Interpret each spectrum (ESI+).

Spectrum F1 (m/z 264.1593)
98.060 [3%] [C5H8NO+ loss of C10H14O2]; 120.057 [2%] [C8H8O+•]; 132.066 [4%] [C5H10NO3+ loss of C10H12]; 140.071 [5%] [C7H10NO2+ loss of C8H12O]; 155.070 [2%] [C8H11O3+ loss of C7H11N]; 178.086 [2%] [C10H12NO2+ loss of C5H10O]; 190.122 [2%] [C12H16NO+ loss of C3H6O2]; 204.101 [2%]; 218.117 [3%] [C13H16NO2+ loss of C2H6O]; 232.117 [3%]; 246.112 [9%]; 246.152 [3%]; 246.961 [7%]; 264.159 [100%] [C15H22NO3+ (precursor)]
Which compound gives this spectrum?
The ion is C15H22NO3+. Eluted at 3.2 min.

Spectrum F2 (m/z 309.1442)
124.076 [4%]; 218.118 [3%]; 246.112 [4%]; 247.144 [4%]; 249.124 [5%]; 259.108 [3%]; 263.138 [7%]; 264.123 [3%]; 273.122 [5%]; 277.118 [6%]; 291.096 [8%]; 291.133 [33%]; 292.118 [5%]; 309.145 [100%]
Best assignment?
The ion is C15H21N2O5+. Eluted at 3.1 min.

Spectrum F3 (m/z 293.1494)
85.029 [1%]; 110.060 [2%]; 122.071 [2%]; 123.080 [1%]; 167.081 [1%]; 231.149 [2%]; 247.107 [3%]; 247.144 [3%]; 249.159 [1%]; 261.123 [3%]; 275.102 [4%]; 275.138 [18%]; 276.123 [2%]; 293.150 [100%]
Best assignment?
The ion is C15H21N2O4+. May be an in-source fragment. Eluted at 3.2 min.

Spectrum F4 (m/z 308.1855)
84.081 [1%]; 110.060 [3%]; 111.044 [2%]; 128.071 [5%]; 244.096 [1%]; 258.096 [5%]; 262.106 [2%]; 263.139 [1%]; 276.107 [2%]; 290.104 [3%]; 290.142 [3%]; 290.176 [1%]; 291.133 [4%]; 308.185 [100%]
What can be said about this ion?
Ion formula probably C17H26NO4+. The call may need more than this one scan. Eluted at 3.0 min.

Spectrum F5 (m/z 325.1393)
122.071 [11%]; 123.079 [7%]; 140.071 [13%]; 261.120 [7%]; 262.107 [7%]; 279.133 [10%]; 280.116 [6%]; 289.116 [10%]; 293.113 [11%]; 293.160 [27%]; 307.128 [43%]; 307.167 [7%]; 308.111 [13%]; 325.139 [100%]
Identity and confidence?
The ion is C15H21N2O6+. This ion alone may not settle the call. Eluted at 3.0 min.

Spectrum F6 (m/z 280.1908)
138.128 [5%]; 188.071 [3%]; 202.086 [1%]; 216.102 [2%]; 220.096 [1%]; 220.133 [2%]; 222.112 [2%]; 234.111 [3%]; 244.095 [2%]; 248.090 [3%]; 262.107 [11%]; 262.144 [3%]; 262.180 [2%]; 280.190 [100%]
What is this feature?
Ion formula probably C16H26NO3+. This scan alone may not settle the call. Eluted at 3.1 min.

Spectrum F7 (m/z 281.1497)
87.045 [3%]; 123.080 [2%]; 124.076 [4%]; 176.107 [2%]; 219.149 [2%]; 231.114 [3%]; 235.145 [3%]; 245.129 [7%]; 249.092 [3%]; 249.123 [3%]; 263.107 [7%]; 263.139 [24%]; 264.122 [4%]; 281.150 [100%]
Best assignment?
The ion is C14H21N2O4+. Eluted at 3.1 min.

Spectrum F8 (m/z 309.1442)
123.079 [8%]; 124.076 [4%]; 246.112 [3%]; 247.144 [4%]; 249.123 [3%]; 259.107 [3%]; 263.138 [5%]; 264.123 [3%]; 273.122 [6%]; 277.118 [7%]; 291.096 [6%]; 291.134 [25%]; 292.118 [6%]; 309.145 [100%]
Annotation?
The ion is C15H21N2O5+. Eluted at 3.2 min.

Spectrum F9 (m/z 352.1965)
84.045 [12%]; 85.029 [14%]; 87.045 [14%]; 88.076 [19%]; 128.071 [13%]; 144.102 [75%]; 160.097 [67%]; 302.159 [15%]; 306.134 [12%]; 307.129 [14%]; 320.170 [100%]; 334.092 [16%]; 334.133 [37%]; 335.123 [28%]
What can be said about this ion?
Likely formula C15H29NO8 ([M+H]+, ion C15H30NO8+). Eluted at 3.1 min.

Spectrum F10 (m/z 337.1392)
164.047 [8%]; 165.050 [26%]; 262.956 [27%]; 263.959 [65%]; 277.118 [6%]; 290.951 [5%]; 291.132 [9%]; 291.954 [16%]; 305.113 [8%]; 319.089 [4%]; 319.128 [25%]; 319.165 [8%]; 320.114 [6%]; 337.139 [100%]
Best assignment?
Ion formula probably C16H21N2O6+. The call may need more than this one scan. Eluted at 3.1 min.

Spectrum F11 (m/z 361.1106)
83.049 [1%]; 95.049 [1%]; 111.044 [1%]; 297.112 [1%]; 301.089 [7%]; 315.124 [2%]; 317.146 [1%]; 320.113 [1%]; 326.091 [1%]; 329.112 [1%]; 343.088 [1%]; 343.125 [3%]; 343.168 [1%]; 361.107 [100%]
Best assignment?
By mass alone: 95.049 C6H7O+, 83.049 C5H7O+. Eluted at 3.2 min.

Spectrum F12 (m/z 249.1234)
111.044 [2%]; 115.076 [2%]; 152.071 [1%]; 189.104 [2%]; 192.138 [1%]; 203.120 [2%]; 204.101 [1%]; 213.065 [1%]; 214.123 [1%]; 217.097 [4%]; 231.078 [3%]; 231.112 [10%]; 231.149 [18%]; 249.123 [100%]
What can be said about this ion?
The ion is C13H17N2O3+. Eluted at 2.9 min.

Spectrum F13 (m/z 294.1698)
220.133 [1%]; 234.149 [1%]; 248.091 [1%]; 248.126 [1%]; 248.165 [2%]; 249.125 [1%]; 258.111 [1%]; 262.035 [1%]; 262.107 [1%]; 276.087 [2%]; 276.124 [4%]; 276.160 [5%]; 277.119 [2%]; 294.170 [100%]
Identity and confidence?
Ion formula probably C16H24NO4+. Eluted at 3.3 min.

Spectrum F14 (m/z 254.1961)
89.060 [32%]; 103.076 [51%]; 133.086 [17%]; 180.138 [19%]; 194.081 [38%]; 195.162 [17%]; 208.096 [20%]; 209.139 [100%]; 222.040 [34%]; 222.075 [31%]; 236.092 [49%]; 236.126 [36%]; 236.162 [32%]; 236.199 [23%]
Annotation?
Likely formula C11H24O5 ([M+NH4]+, ion C11H28NO5+). Eluted at 3.3 min.

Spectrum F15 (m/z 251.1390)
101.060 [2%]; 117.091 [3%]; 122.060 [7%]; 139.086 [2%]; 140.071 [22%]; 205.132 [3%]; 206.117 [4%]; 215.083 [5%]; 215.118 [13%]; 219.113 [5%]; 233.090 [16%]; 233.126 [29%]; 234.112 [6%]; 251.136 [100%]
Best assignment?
Mass differences fit NH3 to 234.112, CH4O to 219.113, 2 H2O to 215.118, CH3NO to 206.117. By mass alone: 140.071 C7H10NO2+, 122.060 C7H8NO+, 117.091 C6H13O2+, 101.060 C5H9O2+. Eluted at 3.3 min.

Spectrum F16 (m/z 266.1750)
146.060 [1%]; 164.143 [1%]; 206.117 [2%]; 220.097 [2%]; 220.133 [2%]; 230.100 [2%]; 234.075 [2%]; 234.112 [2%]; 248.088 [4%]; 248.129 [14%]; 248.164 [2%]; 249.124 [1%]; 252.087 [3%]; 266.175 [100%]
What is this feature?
Ion formula probably C15H24NO3+. Eluted at 3.1 min.

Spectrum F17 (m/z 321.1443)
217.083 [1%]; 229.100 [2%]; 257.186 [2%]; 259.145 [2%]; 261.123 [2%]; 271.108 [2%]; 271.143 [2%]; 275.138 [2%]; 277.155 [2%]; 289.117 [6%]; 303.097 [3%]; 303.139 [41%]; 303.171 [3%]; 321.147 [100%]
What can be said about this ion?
The ion is C16H21N2O5+. This ion alone may not settle the call. Eluted at 3.2 min.

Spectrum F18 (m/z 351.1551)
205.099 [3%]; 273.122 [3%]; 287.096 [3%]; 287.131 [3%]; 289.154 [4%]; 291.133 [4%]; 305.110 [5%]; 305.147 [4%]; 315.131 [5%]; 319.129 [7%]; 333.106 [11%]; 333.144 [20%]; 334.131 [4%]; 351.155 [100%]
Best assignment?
Ion formula probably C17H23N2O6+. Eluted at 3.2 min.

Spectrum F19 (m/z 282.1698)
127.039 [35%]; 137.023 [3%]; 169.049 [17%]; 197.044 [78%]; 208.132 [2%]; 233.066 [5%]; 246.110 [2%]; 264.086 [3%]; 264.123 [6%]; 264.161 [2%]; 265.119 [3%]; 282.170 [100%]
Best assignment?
The ion is C15H24NO4+. Eluted at 3.0 min.

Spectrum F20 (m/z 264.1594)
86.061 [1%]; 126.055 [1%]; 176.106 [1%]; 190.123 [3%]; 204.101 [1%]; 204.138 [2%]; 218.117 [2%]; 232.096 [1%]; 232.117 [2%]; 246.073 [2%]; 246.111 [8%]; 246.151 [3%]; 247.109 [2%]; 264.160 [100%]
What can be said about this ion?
The ion is C15H22NO3+. This ion alone may not settle the call. Eluted at 3.0 min.

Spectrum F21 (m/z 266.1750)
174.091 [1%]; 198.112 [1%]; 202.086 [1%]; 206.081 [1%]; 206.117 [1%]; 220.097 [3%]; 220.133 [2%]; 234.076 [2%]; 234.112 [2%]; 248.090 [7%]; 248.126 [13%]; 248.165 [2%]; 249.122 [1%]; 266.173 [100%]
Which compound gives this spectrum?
Mass differences fit H2O to 248.165, C2H6O to 220.133, C5H8 to 198.112. Eluted at 3.0 min.

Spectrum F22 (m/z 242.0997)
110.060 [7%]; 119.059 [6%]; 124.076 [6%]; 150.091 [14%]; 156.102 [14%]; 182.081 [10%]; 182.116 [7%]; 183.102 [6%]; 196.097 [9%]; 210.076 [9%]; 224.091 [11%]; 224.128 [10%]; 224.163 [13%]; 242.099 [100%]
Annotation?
By mass alone: 156.102 C8H14NO2+. Eluted at 3.3 min.

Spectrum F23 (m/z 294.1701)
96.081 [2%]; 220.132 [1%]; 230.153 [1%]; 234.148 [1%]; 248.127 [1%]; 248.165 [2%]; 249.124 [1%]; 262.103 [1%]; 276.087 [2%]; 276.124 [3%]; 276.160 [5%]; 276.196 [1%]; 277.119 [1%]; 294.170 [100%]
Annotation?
The ion is C16H24NO4+. Eluted at 3.2 min.

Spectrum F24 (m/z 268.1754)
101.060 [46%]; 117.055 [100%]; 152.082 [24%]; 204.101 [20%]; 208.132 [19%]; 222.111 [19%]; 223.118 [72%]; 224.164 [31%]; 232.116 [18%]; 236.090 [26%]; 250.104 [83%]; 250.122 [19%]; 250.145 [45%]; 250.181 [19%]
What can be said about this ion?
Ion formula probably C11H26NO6+. The call may need more than this one scan. Eluted at 3.2 min.

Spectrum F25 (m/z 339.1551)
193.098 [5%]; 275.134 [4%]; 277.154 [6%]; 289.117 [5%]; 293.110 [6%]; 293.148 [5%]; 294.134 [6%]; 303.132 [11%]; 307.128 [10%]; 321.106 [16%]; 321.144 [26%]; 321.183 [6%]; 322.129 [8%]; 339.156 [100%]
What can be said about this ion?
The ion is C16H23N2O6+. Eluted at 3.2 min.

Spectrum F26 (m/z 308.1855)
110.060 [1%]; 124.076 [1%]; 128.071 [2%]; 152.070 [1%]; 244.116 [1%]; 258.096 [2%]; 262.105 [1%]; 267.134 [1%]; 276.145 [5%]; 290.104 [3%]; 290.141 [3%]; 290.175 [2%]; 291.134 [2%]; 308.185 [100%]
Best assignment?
Ion formula probably C17H26NO4+. Eluted at 3.3 min.

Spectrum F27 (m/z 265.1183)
176.107 [2%]; 188.093 [2%] [C8H14NO4+ loss of C5H3N]; 203.118 [6%] [C12H15N2O+ loss of CH2O3]; 219.115 [5%]; 221.128 [4%] [C12H17N2O2+ loss of CO2]; 229.097 [23%] [C13H13N2O2+ loss of 2 H2O]; 233.093 [2%] [C12H13N2O3+ loss of CH4O]; 233.128 [2%]; 234.076 [2%]; 247.108 [56%] [C13H15N2O3+ loss of H2O]; 247.144 [12%]; 248.091 [4%]; 248.127 [2%]; 265.119 [100%] [C13H17N2O4+ (precursor)]
Best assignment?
Likely formula C13H16N2O4 ([M+H]+, ion C13H17N2O4+). Eluted at 3.2 min.

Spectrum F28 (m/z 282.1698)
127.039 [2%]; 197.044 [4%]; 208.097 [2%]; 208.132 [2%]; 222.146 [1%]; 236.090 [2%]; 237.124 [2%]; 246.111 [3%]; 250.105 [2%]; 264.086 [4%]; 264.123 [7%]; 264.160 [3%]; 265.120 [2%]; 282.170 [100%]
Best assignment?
Likely formula C15H23NO4 ([M+H]+, ion C15H24NO4+). Eluted at 3.1 min.

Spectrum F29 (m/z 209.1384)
84.960 [5%]; 89.060 [65%] [C4H9O2+ loss of C5H12O3]; 100.112 [7%]; 103.076 [100%] [C5H11O2+ from *CCOCCOC]; 105.070 [4%] [C8H9+ loss of CH12O5]; 110.060 [4%]; 120.045 [10%]; 133.086 [22%] [C6H13O3+ loss of C3H8O2]; 135.080 [4%]; 138.055 [7%]; 147.102 [6%] [C7H15O3+ from *CCOCCOCCOC]; 149.060 [4%]; 164.107 [14%]; 192.102 [10%]
Annotation?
[M+H]+ of C9H20O5, probably COCCOCCOCCOCCO. Class: Organooxygen compounds. Eluted at 3.3 min.
Ranked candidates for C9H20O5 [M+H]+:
  0.79 COCCOCCOCCOCCO
  0.21 something else

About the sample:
Study organism: Microbiota
Acquired on: Q Exactive
Material: coral reef dissolved organic matter
Method: Q Exactive
Project: 190325 TX CU18 MCSMAC MeOH H20 FA
